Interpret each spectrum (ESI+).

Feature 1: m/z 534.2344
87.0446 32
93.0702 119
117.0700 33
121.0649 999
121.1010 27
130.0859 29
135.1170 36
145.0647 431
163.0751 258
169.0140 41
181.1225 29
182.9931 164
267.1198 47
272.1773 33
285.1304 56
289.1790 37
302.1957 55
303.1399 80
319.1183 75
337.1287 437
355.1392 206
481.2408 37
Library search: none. No formula scored well. Fragments with one fitting formula: 121.0649 C8H9O+, 93.0702 C7H9+. tR 407 s.

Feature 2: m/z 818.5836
81.0704 22
83.0861 16
85.0652 27
87.0445 999 C4H7O2+
89.0602 11
97.0653 28
99.0808 107 C6H11O+
101.0964 38
115.0756 90 C6H11O2+
117.0912 181 C6H13O2+
127.1118 26
133.0864 10
143.1066 13
145.0857 25
155.1068 17
157.1224 53 C9H17O2+
159.1380 15
175.1327 74 C9H19O3+
203.1278 47 C10H19O4+
215.1638 25
233.1746 19
273.2062 10
Best ion formula, uncertain: C40H84NO15+. This spectrum alone may not be enough to confirm it. (p = 0.63). tR 408 s.
Candidates for C40H80O15 [M+NH4]+, with the chance of each: CCCCCCCCCCCCCC(=O)OCCOCCOCCOCCOCCOCCOCCOCCOCCOCCOCCOCCOCCO 0.41; other 0.59

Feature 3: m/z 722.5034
85.1017 206 C6H13+
87.0446 272 C4H7O2+
89.0602 999 C4H9O2+
91.0548 29
117.0913 35
121.0649 149 C8H9O+
131.0703 89 C6H11O3+
133.0860 651 C6H13O3+
135.0805 40
147.0804 103 C10H11O+
149.0959 52 C10H13O+
163.1118 42 C11H15O+
165.0910 83 C10H13O2+
171.1379 31
175.0968 50 C8H15O4+
177.1122 184 C8H17O4+
191.1069 34
247.2054 245 C17H27O+
291.2316 296 C19H31O2+
335.2578 65 C21H35O3+
705.4786 73 C37H69O12+ (NH3 lost)
722.5012 84 C37H72NO12+ (precursor)
Tentatively CCCCCCCCCc1ccc(OCCOCCOCCOCCOCCOCCOCCOCCOCCOCCOCCO)cc1 or a related isomer (C37H68O12, [M+NH4]+). Likely class: Phenol ethers. (p = 0.52). tR 409 s.
Candidates for C37H68O12 [M+NH4]+, with the chance of each: CCCCCCCCCc1ccc(OCCOCCOCCOCCOCCOCCOCCOCCOCCOCCOCCO)cc1 0.37; CCCCCCC(C)(C)c1ccc(OCCOCCOCCOCCOCCOCCOCCOCCOCCOCCOCCO)cc1 0.11; CCC(C)CCC(CC)c1ccc(OCCOCCOCCOCCOCCOCCOCCOCCOCCOCCOCCO)cc1 0.06; other 0.46

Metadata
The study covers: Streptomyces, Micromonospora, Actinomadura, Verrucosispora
Mass spectrometer: Q Exactive
Time: 7 days
Method: Q Exactive, C18, positive mode
Extract: ethyl acetate
Medium: medium A1
Material: bacterial culture crude extract
Strain: PTE-011
Dataset: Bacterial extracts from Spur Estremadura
Keywords: Spur Estremadura, Bacteria, Marine bacteria
